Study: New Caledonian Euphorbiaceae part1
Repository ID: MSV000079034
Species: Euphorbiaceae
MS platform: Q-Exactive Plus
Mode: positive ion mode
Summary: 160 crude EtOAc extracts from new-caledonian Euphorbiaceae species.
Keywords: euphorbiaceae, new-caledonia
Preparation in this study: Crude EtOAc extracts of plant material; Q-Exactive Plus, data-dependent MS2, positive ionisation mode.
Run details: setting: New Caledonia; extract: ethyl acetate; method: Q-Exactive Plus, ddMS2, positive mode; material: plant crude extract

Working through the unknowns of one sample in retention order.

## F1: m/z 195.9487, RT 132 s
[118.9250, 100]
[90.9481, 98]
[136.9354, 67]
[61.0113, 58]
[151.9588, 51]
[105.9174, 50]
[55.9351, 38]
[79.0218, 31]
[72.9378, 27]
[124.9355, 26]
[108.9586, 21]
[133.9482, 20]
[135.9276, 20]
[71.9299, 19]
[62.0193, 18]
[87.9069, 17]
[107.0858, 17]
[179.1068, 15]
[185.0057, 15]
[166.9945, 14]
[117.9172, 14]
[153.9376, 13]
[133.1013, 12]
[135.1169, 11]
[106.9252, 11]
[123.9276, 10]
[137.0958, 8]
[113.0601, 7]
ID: Reads as inorganic or metal-containing ion.

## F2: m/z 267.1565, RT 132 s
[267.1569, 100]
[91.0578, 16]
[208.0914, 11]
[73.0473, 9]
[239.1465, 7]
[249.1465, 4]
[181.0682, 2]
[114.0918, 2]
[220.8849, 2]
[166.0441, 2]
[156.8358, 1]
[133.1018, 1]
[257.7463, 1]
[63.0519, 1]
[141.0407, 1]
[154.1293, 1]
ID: Small ions: 114.0918 C6H12NO+. Formula: undetermined. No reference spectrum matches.

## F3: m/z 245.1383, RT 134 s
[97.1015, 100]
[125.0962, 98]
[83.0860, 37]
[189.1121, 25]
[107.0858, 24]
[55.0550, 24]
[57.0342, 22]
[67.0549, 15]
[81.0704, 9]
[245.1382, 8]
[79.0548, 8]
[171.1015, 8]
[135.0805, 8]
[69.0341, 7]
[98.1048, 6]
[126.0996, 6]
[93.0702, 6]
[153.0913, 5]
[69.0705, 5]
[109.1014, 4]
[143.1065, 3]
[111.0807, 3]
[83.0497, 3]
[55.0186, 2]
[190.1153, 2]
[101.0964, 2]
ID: Small ions: 107.0858 C8H11+, 97.1015 C7H13+, 93.0702 C7H9+, 83.0860 C6H11+, 81.0704 C6H9+, 79.0548 C6H7+, 69.0341 C4H5O+, 67.0549 C5H7+, 57.0342 C3H5O+, 55.0550 C4H7+. Formula: undetermined. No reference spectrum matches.

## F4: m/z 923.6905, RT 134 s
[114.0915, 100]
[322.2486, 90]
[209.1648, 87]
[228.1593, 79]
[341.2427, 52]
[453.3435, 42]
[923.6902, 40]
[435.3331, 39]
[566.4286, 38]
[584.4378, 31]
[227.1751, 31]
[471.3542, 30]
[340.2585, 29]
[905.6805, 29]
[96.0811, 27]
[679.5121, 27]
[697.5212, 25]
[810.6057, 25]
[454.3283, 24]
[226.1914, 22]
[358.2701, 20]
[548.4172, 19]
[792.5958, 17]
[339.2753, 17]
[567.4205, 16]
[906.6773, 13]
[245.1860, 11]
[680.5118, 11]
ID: Small ions: 96.0811 C6H10N+. Formula: undetermined. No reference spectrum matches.

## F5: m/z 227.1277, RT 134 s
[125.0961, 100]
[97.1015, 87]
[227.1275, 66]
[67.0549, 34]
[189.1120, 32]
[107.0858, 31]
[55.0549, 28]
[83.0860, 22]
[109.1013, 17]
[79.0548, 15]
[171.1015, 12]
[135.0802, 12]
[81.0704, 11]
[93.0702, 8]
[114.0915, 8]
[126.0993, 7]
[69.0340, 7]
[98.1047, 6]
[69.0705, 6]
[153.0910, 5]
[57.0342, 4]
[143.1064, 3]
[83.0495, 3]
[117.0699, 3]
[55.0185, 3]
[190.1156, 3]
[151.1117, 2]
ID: Small ions: 109.1013 C8H13+, 107.0858 C8H11+, 97.1015 C7H13+, 93.0702 C7H9+, 83.0860 C6H11+, 81.0704 C6H9+, 79.0548 C6H7+, 69.0705 C5H9+, 69.0340 C4H5O+, 67.0549 C5H7+, 55.0549 C4H7+. Formula: undetermined. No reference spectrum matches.

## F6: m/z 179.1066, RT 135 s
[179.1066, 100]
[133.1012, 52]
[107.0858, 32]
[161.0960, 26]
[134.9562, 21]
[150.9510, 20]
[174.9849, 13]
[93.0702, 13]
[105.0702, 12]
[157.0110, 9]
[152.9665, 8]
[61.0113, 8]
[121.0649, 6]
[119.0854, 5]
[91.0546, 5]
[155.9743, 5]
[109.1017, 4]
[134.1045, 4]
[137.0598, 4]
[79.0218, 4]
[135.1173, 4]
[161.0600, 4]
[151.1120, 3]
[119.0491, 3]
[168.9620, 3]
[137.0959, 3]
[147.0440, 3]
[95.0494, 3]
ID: Small ions: 119.0854 C9H11+, 109.1017 C8H13+, 107.0858 C8H11+, 105.0702 C8H9+, 95.0494 C6H7O+, 93.0702 C7H9+, 91.0546 C7H7+. Formula: undetermined. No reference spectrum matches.

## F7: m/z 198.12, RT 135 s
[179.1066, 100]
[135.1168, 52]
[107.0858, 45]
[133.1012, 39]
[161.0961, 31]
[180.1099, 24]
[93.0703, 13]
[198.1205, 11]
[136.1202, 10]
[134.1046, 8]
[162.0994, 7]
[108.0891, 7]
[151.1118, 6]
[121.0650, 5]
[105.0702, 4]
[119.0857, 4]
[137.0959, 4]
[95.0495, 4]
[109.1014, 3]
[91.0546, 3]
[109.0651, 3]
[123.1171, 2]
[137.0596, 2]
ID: [M+H]+ of C11H16O3, probably Loliolide, CC1(C)CC(O)CC2(C)OC(=O)C=C12. Class: Benzofurans. What was isolated is the M+1 isotope of that ion.

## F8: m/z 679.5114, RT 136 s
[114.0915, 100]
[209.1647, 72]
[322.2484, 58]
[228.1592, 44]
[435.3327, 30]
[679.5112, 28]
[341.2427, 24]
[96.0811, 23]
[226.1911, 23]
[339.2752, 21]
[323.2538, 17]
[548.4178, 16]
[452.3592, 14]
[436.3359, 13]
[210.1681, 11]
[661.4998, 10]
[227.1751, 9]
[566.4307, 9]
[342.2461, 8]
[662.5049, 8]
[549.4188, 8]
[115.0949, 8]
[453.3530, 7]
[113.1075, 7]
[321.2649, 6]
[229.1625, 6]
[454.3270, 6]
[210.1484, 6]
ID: Small ions: 113.1075 C6H13N2+, 96.0811 C6H10N+. Formula: undetermined. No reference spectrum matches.

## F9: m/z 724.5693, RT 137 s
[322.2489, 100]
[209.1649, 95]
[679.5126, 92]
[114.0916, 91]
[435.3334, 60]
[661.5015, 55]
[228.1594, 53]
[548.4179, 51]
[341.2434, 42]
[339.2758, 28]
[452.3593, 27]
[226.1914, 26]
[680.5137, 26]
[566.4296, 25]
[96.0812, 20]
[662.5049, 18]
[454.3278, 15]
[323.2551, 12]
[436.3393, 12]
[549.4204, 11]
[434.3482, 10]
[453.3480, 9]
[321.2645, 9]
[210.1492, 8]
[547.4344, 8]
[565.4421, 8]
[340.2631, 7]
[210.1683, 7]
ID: Small ions: 114.0916 C6H12NO+, 96.0812 C6H10N+. Formula: undetermined. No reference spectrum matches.

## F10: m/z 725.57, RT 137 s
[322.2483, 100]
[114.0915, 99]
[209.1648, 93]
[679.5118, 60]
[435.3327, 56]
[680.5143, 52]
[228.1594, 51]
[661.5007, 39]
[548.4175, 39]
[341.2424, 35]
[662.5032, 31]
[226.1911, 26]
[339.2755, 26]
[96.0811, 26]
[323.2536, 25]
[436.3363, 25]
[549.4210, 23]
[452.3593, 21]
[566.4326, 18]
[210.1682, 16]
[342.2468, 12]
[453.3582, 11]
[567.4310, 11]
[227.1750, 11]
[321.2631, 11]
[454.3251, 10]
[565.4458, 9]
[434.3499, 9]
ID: Small ions: 96.0811 C6H10N+. Formula: undetermined. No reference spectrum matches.

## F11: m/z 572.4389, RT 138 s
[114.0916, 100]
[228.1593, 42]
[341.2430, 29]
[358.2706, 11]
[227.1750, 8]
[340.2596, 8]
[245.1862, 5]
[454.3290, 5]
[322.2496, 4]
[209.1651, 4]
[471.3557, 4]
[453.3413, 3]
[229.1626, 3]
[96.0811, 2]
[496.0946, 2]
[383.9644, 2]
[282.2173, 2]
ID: Formula: undetermined. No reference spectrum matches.

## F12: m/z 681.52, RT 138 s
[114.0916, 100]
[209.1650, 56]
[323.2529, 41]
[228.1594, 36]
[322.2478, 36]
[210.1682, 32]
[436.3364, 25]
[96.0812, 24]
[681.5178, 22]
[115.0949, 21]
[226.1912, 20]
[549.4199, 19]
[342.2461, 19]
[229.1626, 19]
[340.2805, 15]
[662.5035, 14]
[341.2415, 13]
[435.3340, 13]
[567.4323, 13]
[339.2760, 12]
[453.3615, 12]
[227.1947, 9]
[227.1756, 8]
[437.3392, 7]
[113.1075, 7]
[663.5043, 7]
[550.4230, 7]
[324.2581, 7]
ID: Small ions: 113.1075 C6H13N2+, 96.0812 C6H10N+. Formula: undetermined. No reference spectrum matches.

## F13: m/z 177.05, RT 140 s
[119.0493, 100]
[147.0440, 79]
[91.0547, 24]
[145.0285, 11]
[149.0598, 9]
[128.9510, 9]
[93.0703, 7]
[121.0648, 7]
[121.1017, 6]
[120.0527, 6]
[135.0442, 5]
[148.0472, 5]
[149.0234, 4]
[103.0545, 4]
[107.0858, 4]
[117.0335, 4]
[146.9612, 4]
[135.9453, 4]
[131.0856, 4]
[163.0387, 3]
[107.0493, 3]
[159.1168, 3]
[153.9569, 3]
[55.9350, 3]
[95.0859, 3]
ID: Small ions: 91.0547 C7H7+. Commonly read as 91.0547 (benzyl or tropylium), though other structures fit. Formula: undetermined. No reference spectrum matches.

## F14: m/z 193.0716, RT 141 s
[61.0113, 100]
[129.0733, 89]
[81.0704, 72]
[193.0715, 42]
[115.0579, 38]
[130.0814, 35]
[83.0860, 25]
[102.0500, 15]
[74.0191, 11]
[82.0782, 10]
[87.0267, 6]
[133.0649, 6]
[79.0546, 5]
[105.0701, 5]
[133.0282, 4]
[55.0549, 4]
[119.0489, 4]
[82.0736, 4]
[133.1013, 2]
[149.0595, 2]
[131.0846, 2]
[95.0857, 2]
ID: Formula: undetermined. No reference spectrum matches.

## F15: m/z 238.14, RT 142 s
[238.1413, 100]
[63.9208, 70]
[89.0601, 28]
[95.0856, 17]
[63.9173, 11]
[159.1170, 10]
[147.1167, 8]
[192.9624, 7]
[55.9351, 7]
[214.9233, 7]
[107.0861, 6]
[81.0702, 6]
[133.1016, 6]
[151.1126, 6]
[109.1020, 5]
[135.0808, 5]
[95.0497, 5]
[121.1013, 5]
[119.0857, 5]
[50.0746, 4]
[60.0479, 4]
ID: Small ions: 109.1020 C8H13+, 95.0856 C7H11+, 89.0601 C4H9O2+, 81.0702 C6H9+. Commonly read as 89.0601 (polyethylene glycol unit), though other structures fit. Formula: undetermined. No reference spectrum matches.
